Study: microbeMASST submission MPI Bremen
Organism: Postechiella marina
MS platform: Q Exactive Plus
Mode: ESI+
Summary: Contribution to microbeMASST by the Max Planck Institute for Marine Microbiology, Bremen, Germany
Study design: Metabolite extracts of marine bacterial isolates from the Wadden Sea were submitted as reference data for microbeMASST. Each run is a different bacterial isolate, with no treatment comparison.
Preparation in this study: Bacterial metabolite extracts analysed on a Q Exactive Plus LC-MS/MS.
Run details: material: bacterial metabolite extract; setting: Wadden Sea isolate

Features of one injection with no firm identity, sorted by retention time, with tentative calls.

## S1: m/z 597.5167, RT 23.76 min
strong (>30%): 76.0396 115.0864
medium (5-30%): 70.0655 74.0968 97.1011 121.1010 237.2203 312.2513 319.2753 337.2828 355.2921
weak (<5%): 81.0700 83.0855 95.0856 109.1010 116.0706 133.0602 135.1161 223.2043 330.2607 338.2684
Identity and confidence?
Tentatively 5-amino-2-(9-decanoyloxyicosanoylamino)pentanoic acid, CCCCCCCCCCCC(CCCCCCCC(=O)NC(CCCN)C(=O)O)OC(=O)CCCCCCCCC or a related isomer (C35H68N2O5, [M+H]+). Likely class: Carboxylic acids and derivatives. Estimated probability 0.53.
Assigned peaks: 338.2684 = C20H36NO3+; 319.2753 = C20H35N2O+; 237.2203 = C16H29O+; 135.1161 = C10H15+; 121.1010 = C9H13+; 115.0864 = C5H11N2O+; 109.1010 = C8H13+; 97.1011 = C7H13+; 81.0700 = C6H9+; 76.0396 = C2H6NO2+; 74.0968 = C4H12N+; 70.0655 = C4H8N+

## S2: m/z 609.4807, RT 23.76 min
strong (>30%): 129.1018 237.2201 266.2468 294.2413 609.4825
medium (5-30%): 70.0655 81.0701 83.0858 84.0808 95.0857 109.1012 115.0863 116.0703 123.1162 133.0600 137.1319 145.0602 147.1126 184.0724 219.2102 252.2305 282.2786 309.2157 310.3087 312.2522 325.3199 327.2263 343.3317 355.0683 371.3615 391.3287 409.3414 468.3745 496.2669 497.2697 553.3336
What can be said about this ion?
Tentative composition C35H65N2O6+. Estimated probability 0.78.
Assigned peaks: 609.4825 = C35H65N2O6+ precursor; 409.3414 = C24H45N2O3+; 371.3615 = C22H47N2O2+; 343.3317 = C20H43N2O2+; 327.2263 = C17H31N2O4+; 325.3199 = C20H41N2O+; 312.2522 = C18H34NO3+; 310.3087 = C20H40NO+; 309.2157 = C17H29N2O3+; 294.2413 = C18H32NO2+; 282.2786 = C18H36NO+; 266.2468 = C17H32NO+; 237.2201 = C16H29O+; 219.2102 = C16H27+; 184.0724 = C9H12O4+•; 147.1126 = C6H15N2O2+; 145.0602 = C5H9N2O3+; 137.1319 = C10H17+; 133.0600 = C4H9N2O3+; 129.1018 = C6H13N2O+; 123.1162 = C9H15+; 116.0703 = C5H10NO2+; 115.0863 = C5H11N2O+; 109.1012 = C8H13+; 95.0857 = C7H11+; 84.0808 = C5H10N+; 83.0858 = C6H11+; 81.0701 = C6H9+; 70.0655 = C4H8N+

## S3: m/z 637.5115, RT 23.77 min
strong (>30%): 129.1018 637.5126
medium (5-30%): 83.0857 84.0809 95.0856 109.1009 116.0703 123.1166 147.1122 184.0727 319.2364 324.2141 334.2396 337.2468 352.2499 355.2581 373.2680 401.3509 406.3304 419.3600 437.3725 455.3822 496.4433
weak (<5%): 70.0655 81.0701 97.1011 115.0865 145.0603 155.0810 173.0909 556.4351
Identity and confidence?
Likely formula C37H68N2O6 ([M+H]+, ion C37H69N2O6+). Estimated probability 0.76.
Assigned peaks: 637.5126 = C37H69N2O6+ precursor; 556.4351 = C35H58NO4+ loss of C2H11NO2; 455.3822 = C26H51N2O4+; 437.3725 = C26H49N2O3+; 406.3304 = C25H44NO3+; 401.3509 = C26H45N2O+; 373.2680 = C19H37N2O5+; 355.2581 = C19H35N2O4+; 337.2468 = C19H33N2O3+; 334.2396 = C23H30N2+•; 319.2364 = C19H31N2O2+; 173.0909 = C7H13N2O3+; 155.0810 = C7H11N2O2+; 147.1122 = C6H15N2O2+; 145.0603 = C5H9N2O3+; 129.1018 = C6H13N2O+; 123.1166 = C9H15+; 116.0703 = C5H10NO2+; 115.0865 = C5H11N2O+; 109.1009 = C8H13+; 97.1011 = C7H13+; 95.0856 = C7H11+; 84.0809 = C5H10N+; 83.0857 = C6H11+; 81.0701 = C6H9+; 70.0655 = C4H8N+

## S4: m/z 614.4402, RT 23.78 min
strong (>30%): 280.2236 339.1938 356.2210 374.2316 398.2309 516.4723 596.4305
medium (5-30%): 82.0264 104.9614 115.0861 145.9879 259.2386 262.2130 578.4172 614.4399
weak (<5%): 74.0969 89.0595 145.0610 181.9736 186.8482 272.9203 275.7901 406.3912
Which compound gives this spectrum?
Tentative composition C32H65NNaO6S+. Estimated probability 0.54.
Structure candidates for C32H65NO6S [M+Na]+, most likely first: 0.19 CC(C)CCCCCCCCCCCC(O)C(CS(=O)(=O)O)NC(=O)C(O)CCCCCCCCCCC(C)C; 0.81 not listed
Assigned peaks: 614.4399 = C32H65NNaO6S+ precursor; 596.4305 = C32H63NNaO5S+ loss of H2O; 516.4723 = C32H63NNaO2+ loss of H2O4S; 374.2316 = C17H37NNaO4S+; 356.2210 = C17H35NNaO3S+; 280.2236 = C15H31NNaO2+; 262.2130 = C15H29NNaO+; 181.9736 = CH5NNaO6S+; 145.9879 = C2H5NNaO3S+; 104.9614 = H2NaO3S+; 82.0264 = C2H5NNaO+; 74.0969 = C4H12N+

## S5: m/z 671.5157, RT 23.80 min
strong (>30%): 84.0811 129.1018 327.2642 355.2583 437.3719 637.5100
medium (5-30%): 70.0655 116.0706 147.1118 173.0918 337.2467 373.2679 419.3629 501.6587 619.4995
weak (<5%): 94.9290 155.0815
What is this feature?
Low-mass fragments fit 173.0918 C7H13N2O3+, 129.1018 C6H13N2O+, 116.0706 C5H10NO2+, 84.0811 C5H10N+, 70.0655 C4H8N+.

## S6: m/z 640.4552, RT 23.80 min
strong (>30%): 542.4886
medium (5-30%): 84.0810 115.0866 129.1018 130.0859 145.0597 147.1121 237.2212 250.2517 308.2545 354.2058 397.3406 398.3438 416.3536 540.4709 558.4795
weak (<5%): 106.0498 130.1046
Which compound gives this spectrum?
Tentatively CCCCCCCCCCCCC=CCCCCCCCCC(O)C(=O)NC(CS(=O)(=O)O)C(O)CCCCCCC or a related isomer (C34H67NO6S, [M+Na]+). Likely class: Fatty Acyls. This ion alone may not settle the call. Estimated probability 0.51.
Assigned peaks: 542.4886 = C34H65NNaO2+ loss of H2O4S; 416.3536 = C24H50NO2S+; 398.3438 = C24H48NOS+; 354.2058 = C17H33NNaO3S+; 308.2545 = C17H35NNaO2+; 250.2517 = C17H32N+; 237.2212 = C16H29O+; 130.0859 = C6H12NO2+; 106.0498 = C3H8NO3+; 84.0810 = C5H10N+

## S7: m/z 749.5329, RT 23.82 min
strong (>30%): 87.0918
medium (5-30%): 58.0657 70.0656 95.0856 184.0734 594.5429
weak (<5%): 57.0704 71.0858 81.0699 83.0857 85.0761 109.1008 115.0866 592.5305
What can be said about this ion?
Low-mass fragments fit 95.0856 C7H11+, 87.0918 C4H11N2+, 70.0656 C4H8N+, 58.0657 C3H8N+.

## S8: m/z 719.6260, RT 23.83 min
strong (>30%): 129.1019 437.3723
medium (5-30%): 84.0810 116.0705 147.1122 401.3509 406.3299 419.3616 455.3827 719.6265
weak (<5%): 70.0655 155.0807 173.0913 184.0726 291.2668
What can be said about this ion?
Tentatively CCCCCCCC=CCCCCCCCC(=O)OC(CCCC=CCCCCCCCC)CCCCCCCC(=O)NC(CCCN)C(=O)O or a related isomer (C44H82N2O5, [M+H]+). Likely class: Carboxylic acids and derivatives. Estimated probability 0.52.
Assigned peaks: 719.6265 = C44H83N2O5+ precursor; 455.3827 = C26H51N2O4+; 437.3723 = C26H49N2O3+; 419.3616 = C26H47N2O2+; 406.3299 = C25H44NO3+; 401.3509 = C26H45N2O+; 173.0913 = C7H13N2O3+; 155.0807 = C7H11N2O2+; 147.1122 = C6H15N2O2+; 129.1019 = C6H13N2O+; 116.0705 = C5H10NO2+; 84.0810 = C5H10N+; 70.0655 = C4H8N+

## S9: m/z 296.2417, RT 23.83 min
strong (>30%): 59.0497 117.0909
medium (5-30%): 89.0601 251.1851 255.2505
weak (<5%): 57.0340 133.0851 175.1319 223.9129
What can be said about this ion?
Tentative composition C14H34NO5+. Estimated probability 0.71.
Structure candidates for C14H30O5 [M+NH4]+, most likely first: 0.27 CCOCC(C)OCC(C)OCC(C)OCC(C)O; 0.08 2-[2-[2-(2-ethoxypropoxy)propoxy]propoxy]propan-1-ol, CCOC(C)COC(C)COC(C)COC(C)CO; 0.03 CCOCCCOCCCOCCCOCCCO (in silico); 0.62 not listed
Assigned peaks: 251.1851 = C12H27O5+ loss of C2H7N; 117.0909 = C6H13O2+; 89.0601 = C4H9O2+; 59.0497 = C3H7O+; 57.0340 = C3H5O+

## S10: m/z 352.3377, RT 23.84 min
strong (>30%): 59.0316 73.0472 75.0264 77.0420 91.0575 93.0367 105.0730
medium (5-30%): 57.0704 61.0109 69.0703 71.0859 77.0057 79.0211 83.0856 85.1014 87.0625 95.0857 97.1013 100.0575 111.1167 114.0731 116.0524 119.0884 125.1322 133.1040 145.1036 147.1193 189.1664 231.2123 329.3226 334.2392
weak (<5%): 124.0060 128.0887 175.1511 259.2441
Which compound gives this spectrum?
Low-mass fragments fit 125.1322 C9H17+, 111.1167 C8H15+, 97.1013 C7H13+, 95.0857 C7H11+, 85.1014 C6H13+, 83.0856 C6H11+, 71.0859 C5H11+, 69.0703 C5H9+, 57.0704 C4H9+.

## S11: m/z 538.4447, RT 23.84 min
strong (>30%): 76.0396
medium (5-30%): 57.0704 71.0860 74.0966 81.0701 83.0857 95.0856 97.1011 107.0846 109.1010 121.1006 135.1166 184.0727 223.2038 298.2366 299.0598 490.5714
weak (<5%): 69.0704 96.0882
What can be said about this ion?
Tentatively CCCCCC=CCCCCCCCC(=O)OC(CCCCCCC)CCCCCCC(=O)NCC(=O)O or a related isomer (C32H59NO5, [M+H]+). Likely class: Carboxylic acids and derivatives. Estimated probability 0.51.
Assigned peaks: 298.2366 = C17H32NO3+; 184.0727 = C9H12O4+•; 135.1166 = C10H15+; 121.1006 = C9H13+; 109.1010 = C8H13+; 107.0846 = C8H11+; 97.1011 = C7H13+; 95.0856 = C7H11+; 83.0857 = C6H11+; 81.0701 = C6H9+; 76.0396 = C2H6NO2+; 74.0966 = C4H12N+; 71.0860 = C5H11+; 69.0704 = C5H9+; 57.0704 = C4H9+

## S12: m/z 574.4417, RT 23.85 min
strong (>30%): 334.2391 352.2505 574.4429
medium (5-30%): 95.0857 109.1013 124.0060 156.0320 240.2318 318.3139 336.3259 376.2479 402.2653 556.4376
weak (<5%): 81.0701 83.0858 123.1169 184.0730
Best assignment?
Tentative composition C33H61NNaO5+. This ion alone may not settle the call.

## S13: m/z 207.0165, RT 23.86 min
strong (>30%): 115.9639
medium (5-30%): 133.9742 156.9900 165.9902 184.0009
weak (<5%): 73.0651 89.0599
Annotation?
Reads as inorganic or metal-containing ion. Estimated probability 0.80.

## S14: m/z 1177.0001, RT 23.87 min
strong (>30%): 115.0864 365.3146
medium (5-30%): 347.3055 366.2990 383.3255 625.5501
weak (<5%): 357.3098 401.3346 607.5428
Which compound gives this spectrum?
Tentatively 2-[9-[(Z)-hexadec-9-enoyl]oxyheptadecanoylamino]acetic acid, CCCCCCC=CCCCCCCCC(=O)OC(CCCCCCCC)CCCCCCCC(=O)NCC(=O)O or a related isomer (C35H65NO5, [2M+NH4]+). Likely class: Carboxylic acids and derivatives. This ion alone may not settle the call. Estimated probability 0.52.
Assigned peaks: 383.3255 = C22H43N2O3+; 366.2990 = C22H40NO3+; 365.3146 = C22H41N2O2+; 357.3098 = C20H41N2O3+; 347.3055 = C22H39N2O+; 115.0864 = C5H11N2O+

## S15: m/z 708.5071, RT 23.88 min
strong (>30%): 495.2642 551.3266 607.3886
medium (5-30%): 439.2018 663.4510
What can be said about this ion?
Neutral losses: C2H7N to 663.4510. Tentative formulas, best first: C46H66N3O3+, score 0.09.

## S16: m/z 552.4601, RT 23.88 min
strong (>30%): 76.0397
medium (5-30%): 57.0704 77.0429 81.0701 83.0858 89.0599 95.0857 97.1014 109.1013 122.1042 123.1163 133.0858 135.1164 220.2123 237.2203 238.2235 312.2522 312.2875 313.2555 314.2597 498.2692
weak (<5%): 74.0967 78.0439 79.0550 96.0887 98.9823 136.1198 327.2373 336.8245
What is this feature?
Likely formula C33H61NO5 ([M+H]+, ion C33H62NO5+). Estimated probability 0.81.
Structure candidates for C33H61NO5 [M+H]+, most likely first: 0.14 CC(C)CCCCCCCC=CCCC(=O)OC(CCCCCCCCCCC(C)C)CC(=O)NCC(=O)O; 0.08 2-[7-[(Z)-icos-11-enoyl]oxyundecanoylamino]acetic acid, CCCCCCCCC=CCCCCCCCCCC(=O)OC(CCCC)CCCCCC(=O)NCC(=O)O; 0.07 2-[8-[(Z)-pentadec-9-enoyl]oxyhexadecanoylamino]acetic acid, CCCCCC=CCCCCCCCC(=O)OC(CCCCCCCC)CCCCCCC(=O)NCC(=O)O; 0.07 2-[7-[(Z)-henicos-11-enoyl]oxydecanoylamino]acetic acid, CCCCCCCCCC=CCCCCCCCCCC(=O)OC(CCC)CCCCCC(=O)NCC(=O)O; 0.06 CCCCCCCC=CCCCCCCCC(=O)OC(CCCCCC)CCCCCCC(=O)NCC(=O)O; 0.58 not listed
Assigned peaks: 312.2522 = C18H34NO3+; 237.2203 = C16H29O+; 135.1164 = C10H15+; 123.1163 = C9H15+; 109.1013 = C8H13+; 97.1014 = C7H13+; 95.0857 = C7H11+; 83.0858 = C6H11+; 81.0701 = C6H9+; 76.0397 = C2H6NO2+; 57.0704 = C4H9+
